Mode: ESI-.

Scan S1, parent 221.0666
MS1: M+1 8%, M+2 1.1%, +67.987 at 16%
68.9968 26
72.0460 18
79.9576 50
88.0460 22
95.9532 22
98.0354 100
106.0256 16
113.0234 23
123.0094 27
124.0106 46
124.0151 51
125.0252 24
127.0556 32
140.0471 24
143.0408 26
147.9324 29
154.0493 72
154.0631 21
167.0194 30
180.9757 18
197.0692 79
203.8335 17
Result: Ranked ion formulas (unconfirmed): C9H9N4O3- 0.09. RT = 76 s Energy setting: 15.

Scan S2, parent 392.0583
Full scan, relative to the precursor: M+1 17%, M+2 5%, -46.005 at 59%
96.9701 26
113.0250 65 C5H5O3-
133.0526 16
135.0343 22
135.9159 28
138.0546 27 C5H9NNaO2-
142.0483 23 C4H9NNaO3-
147.0282 32 C3H8NaO5-
148.0403 100 C8H6NO2-
164.0354 18 C8H6NO3-
168.0437 26 C9H7NNaO-
171.0270 29 C5H8NaO5-
175.0218 21 C4H8NaO6-
181.0339 48
186.9298 29
187.9996 31
190.9191 19
192.1117 20
307.3550 19
324.0719 21
346.0554 34 C14H13NNaO8- (CH2O2 lost)
347.0504 22
Result: Ion formula probably C15H15NNaO10-. Another ion of the same compound would help confirm this. RT = 89 s Energy setting: 15.

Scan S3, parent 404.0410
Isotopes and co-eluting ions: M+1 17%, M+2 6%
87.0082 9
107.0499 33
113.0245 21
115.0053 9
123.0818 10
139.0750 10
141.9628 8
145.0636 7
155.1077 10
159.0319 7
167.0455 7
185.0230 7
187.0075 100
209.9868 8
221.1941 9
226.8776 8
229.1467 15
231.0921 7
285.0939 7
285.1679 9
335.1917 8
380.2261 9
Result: Unassigned. RT = 182 s Energy setting: 15.

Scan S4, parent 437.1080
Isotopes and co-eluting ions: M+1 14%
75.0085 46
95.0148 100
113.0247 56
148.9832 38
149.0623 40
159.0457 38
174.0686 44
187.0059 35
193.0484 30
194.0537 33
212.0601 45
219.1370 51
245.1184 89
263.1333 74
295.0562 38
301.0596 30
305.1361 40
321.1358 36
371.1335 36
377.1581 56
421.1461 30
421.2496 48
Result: No confident match or formula. RT = 196 s Energy setting: 15.

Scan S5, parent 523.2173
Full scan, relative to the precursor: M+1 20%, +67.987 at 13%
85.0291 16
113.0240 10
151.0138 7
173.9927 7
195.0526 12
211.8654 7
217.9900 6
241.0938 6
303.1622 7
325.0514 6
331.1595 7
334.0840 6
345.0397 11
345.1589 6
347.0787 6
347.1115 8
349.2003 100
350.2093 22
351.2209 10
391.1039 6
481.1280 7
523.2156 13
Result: Ranked ion formulas (unconfirmed): C21H35N2O13- 0.11. RT = 199 s Energy setting: 15.

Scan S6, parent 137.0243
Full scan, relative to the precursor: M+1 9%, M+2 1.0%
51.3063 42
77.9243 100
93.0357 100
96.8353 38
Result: Ion formula probably C7H5O3-. Possibly formed in the source. Much of the strong signal is not assigned to this ion. RT = 234 s Energy setting: 15.

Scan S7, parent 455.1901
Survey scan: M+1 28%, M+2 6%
113.0248 100 C5H5O3-
135.0894 35
165.0186 54 C8H5O4-
187.0032 59
188.1164 59
205.0501 59 C11H9O4-
225.8708 50
235.1740 52
251.1398 52
269.1410 53 C14H21O5- (C8H10O5 lost)
269.1516 53
278.1017 57
279.1586 59 C16H23O4- (C6H8O6 lost)
282.0765 41
305.8184 37
322.0831 78
342.1662 37
343.0699 50 C14H15O10- (C8H16 lost)
366.7566 35
370.9886 35
387.0138 39
455.1901 59 C22H31O10- (precursor)
Result: Ion formula probably C22H31O10-. A better scan would help confirm this. RT = 272 s Energy setting: 15.

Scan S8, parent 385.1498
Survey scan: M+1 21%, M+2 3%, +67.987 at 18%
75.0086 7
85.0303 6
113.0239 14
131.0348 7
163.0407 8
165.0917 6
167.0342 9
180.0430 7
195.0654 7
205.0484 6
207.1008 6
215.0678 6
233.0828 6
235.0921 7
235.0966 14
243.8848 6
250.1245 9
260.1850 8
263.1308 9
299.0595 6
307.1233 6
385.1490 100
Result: Likely formula C19H28O6S ([M-H]-, ion C19H27O6S-). The selected precursor is its M+2 isotope peak. RT = 298 s Energy setting: 15.

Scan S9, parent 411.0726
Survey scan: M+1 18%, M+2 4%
107.0509 23 C7H7O-
169.1203 28
179.0342 56
180.0421 47
189.0916 23
200.0510 25
215.0031 33 C8H7O5S- (C8H13NaO4 lost)
234.0847 39
235.0922 33
247.0965 62
257.0820 25
271.0629 25
281.1693 24
289.1802 23
293.1005 25 C13H18NaO6- (C3H2O3S lost)
315.0859 53
329.0988 100 C16H18NaO6- (H2O3S lost)
342.1394 34
345.1528 51
346.1518 25
379.0119 30
411.0739 84 C16H20NaO9S- (precursor)
Result: Ion formula probably C16H20NaO9S-. Another ion of the same compound would help confirm this. RT = 299 s Energy setting: 15.

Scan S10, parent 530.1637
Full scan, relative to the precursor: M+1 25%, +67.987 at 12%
59.0143 11 C2H3O2-
71.0144 11 C3H3O2-
85.0305 9 C4H5O2-
113.0241 27 C5H5O3-
165.0576 7
175.0245 11 C6H7O6-
185.0228 9 C9H6NaO3-
187.0077 7
227.1061 6
270.1117 35
271.1215 100
272.1299 25 C16H18NO3-
276.3331 11
286.1432 67
291.1038 8
328.2047 11
397.7069 12
405.1677 7 C23H26NaO5- (CH3NO6 lost)
407.2432 7
462.1767 84
462.2890 9
463.1761 23
Result: Ion formula probably C24H29NNaO11-. Another ion of the same compound would help confirm this. RT = 376 s Energy setting: 15.

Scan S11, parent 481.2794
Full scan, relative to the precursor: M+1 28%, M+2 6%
75.0093 35 C2H3O3-
85.0295 62 C4H5O2-
113.0244 70 C5H5O3-
116.0128 13
129.0176 13
159.1040 37 C8H15O3-
181.0378 32
191.0577 13 C7H11O6-
244.1362 16
270.2012 15
285.1872 27 C19H25O2- (C7H16O6 lost)
287.2029 27 C19H27O2- (C7H14O6 lost)
305.2131 18 C19H29O3- (C7H12O5 lost)
363.2169 25 C21H31O5- (C5H10O3 lost)
364.2177 13
373.2413 13 C23H33O4- (C3H8O4 lost)
413.2105 23
415.2334 14 C21H35O8- (C5H6 lost)
421.2253 20 C23H33O7- (C3H8O lost)
463.2300 14
465.2456 13
481.2784 100 C26H41O8- (precursor)
Result: Ion formula probably C26H41O8-. RT = 384 s Energy setting: 15.

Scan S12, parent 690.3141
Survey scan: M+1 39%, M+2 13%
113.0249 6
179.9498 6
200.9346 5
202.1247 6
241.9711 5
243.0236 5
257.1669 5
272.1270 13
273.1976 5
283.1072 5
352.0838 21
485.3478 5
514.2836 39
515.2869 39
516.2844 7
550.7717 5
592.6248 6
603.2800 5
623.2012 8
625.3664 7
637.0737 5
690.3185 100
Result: Mass differences fit C6H8O6 to 514.2836. RT = 385 s Energy setting: 15.

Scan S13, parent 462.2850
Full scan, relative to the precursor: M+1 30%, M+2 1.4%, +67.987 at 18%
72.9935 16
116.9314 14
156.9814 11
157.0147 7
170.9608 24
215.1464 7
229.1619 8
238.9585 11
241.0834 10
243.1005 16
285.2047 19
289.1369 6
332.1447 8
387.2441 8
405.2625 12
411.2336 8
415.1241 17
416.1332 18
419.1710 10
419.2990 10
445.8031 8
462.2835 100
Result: No annotation. RT = 413 s Energy setting: 15.

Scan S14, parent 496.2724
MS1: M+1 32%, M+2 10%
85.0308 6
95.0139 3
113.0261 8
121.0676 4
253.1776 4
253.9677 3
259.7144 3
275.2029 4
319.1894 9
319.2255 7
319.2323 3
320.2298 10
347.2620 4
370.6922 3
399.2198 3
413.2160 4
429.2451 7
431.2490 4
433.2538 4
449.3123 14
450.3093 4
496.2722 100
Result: Unassigned. RT = 422 s Energy setting: 15.

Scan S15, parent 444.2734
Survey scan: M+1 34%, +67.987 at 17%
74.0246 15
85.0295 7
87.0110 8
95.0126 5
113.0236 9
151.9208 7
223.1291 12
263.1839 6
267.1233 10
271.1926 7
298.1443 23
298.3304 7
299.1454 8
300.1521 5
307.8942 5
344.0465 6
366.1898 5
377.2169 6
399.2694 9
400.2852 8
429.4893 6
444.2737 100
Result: Mass differences fit CO2 to 400.2852. RT = 432 s Energy setting: 15.

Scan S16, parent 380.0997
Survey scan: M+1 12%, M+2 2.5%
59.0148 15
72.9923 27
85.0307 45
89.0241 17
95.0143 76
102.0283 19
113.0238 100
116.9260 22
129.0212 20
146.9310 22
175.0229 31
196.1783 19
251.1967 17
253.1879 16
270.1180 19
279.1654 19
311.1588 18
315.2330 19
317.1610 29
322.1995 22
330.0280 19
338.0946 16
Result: Ion formula probably C18H20NO6S-. The selected precursor is its M+2 isotope peak. RT = 434 s Energy setting: 15.

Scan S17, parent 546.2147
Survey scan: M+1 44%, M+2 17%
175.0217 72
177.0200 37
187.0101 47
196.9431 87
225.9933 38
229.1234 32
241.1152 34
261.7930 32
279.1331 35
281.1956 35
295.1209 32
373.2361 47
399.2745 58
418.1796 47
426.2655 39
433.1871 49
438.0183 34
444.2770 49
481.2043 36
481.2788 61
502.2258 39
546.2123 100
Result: Mass differences fit CO2 to 502.2258. RT = 441 s Energy setting: 15.

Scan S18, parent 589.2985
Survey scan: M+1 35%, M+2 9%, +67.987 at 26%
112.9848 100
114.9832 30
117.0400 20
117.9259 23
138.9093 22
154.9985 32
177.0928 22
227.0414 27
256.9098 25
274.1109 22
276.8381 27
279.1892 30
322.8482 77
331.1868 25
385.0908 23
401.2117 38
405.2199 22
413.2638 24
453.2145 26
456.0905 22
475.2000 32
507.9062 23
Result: The ion is C30H46NaO10-. Another ion of the same compound would help confirm this. Much of the strong signal is not assigned to this ion. RT = 450 s Energy setting: 15.

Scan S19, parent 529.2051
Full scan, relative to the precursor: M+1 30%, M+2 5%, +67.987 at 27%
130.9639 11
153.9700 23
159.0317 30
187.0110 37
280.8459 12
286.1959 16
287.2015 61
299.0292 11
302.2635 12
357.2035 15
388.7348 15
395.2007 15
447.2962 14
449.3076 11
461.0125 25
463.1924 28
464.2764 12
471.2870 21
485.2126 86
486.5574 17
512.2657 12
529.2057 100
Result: The ion is C26H34NaO10-. Another ion of the same compound would help confirm this. RT = 462 s Energy setting: 15.

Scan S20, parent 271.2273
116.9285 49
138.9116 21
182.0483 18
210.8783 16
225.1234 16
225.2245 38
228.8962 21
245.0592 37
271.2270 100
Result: Ion formula probably C16H31O3-. Much of the strong signal is not assigned to this ion. The spectrum may be mixed. RT = 505 s Energy setting: 15.

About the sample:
Mass spectrometer: Waters SYNAPT G2-S
